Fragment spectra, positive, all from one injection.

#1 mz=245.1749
231.159 100 C12H23O4+ (CH2 lost)
135.117 88 C10H15+ (C3H10O4 lost)
153.127 87 C10H17O+ (C3H8O3 lost)
219.824 83
245.175 81 C13H25O4+ precursor
149.133 80 C11H17+ (C2H8O4 lost)
115.039 47 C5H7O3+ (C8H18O lost)
121.101 42 C9H13+ (C4H12O4 lost)
181.086 40
164.127 38
111.851 38
152.897 38
118.901 37
163.112 36 C11H15O+ (C2H10O3 lost)
110.130 35
83.086 35 C6H11+ (C7H14O4 lost)
73.976 33
62.904 33
-> Ion formula probably C13H25O4+. Eluted at 25.5 min.
Chance of each structure for C13H24O4 [M+H]+: 12% ethyl 5-formyloxydecanoate, CCCCCC(CCCC(=O)OCC)OC=O; 88% other

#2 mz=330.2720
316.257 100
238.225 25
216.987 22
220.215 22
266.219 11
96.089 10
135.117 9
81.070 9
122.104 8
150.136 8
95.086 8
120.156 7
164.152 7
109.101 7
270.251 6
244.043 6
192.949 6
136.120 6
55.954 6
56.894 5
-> Ion formula C19H37O4+; adduct and structure open. The selected precursor is its M+1 isotope peak. Eluted at 25.8 min.

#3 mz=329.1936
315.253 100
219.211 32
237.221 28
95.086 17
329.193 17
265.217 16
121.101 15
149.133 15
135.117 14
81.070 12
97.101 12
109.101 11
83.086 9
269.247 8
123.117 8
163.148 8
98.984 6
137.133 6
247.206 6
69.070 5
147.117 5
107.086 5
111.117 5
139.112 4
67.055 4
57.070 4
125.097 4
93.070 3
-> Low-mass fragments fit 163.148 C12H19+, 149.133 C11H17+, 147.117 C11H15+, 137.133 C10H17+, 135.117 C10H15+, 123.117 C9H15+, 121.101 C9H13+, 109.101 C8H13+, 97.101 C7H13+, 95.086 C7H11+, 83.086 C6H11+, 81.070 C6H9+, 69.070 C5H9+. Eluted at 25.8 min.

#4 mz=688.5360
494.493 100 C32H64NO2+ (C6H10O7 lost)
512.504 43 C32H66NO3+ (C6H8O6 lost)
284.295 30 C18H38NO+
228.232 22 C14H30NO+
266.285 20 C18H36N+
95.086 6 C7H11+
304.160 5
302.305 5 C18H40NO2+
594.012 4
165.963 4
102.860 4
54.996 4
670.527 4 C38H72NO8+ (H2O lost)
386.470 4
645.493 4 C36H69O9+ (C2H5N lost)
108.915 4
168.147 4
78.067 3
-> Likely alpha-glucuronyl ceramide, CCCCCCCCCCCCCCCC(O)C(COC1OC(C(=O)O)C(O)C(O)C1O)NC(=O)CCCCCCCCCCCCC or a close isomer (C38H73NO9, [M+H]+). Eluted at 26.0 min.
Chance of each structure for C38H73NO9 [M+H]+: 73% alpha-glucuronyl ceramide, CCCCCCCCCCCCCCCC(O)C(COC1OC(C(=O)O)C(O)C(O)C1O)NC(=O)CCCCCCCCCCCCC; 27% other

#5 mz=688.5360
494.493 100 C32H64NO2+ (C6H10O7 lost)
512.504 43 C32H66NO3+ (C6H8O6 lost)
284.295 33 C18H38NO+
228.233 28 C14H30NO+
266.285 17 C18H36N+
302.305 10 C18H40NO2+
476.483 8 C32H62NO+
670.526 5 C38H72NO8+ (H2O lost)
81.070 4
60.045 4
95.086 4
-> Likely alpha-glucuronyl ceramide, CCCCCCCCCCCCCCCC(O)C(COC1OC(C(=O)O)C(O)C(O)C1O)NC(=O)CCCCCCCCCCCCC or a close isomer (C38H73NO9, [M+H]+). Eluted at 26.3 min.
Chance of each structure for C38H73NO9 [M+H]+: 74% alpha-glucuronyl ceramide, CCCCCCCCCCCCCCCC(O)C(COC1OC(C(=O)O)C(O)C(O)C1O)NC(=O)CCCCCCCCCCCCC; 26% other

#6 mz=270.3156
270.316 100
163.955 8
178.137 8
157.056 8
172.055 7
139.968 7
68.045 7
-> Ion formula probably C18H40N+. Eluted at 26.9 min.

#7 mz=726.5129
726.514 100 C38H73NNaO10+ precursor
550.480 39 C32H65NNaO4+ (C6H8O6 lost)
78.054 4 C2H8NO2+
159.876 4
61.934 4
107.953 4
357.245 4
161.168 3
112.076 3 C6H10NO+
-> [M+Na]+ of C38H73NO10; a weak lead is Alpha-Galactouronosylceramide II, CCCCCCCCCCCCCCCC(O)C(COC1OC(C(=O)O)C(O)C(O)C1O)NC(=O)C(O)CCCCCCCCCCCC or something close to it. Class: Sphingolipids. This ion alone may not settle the call. Eluted at 29.3 min.

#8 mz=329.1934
329.194 100 C15H30NaO6+ precursor
98.984 24
229.105 20 C9H18NaO5+ (C6H12O lost)
219.151 13
276.155 6
138.000 6
61.908 5
-> Ion formula probably C15H30NaO6+. Eluted at 33.6 min.
Chance of each structure for C15H30O6 [M+Na]+: 16% CCCCCCCCCOC1OC(CO)C(O)C(O)C1O; 84% other

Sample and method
Listed for the study as a whole: Synechococcus, environmental samples
Acquired on: Q Exactive HF
Preparation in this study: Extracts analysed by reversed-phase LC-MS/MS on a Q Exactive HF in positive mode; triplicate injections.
Material: marine dissolved organic matter
Method: positive mode LC-MS/MS, Q Exactive HF
Study: DOM Interlab-LCMS 2021 - Lab24
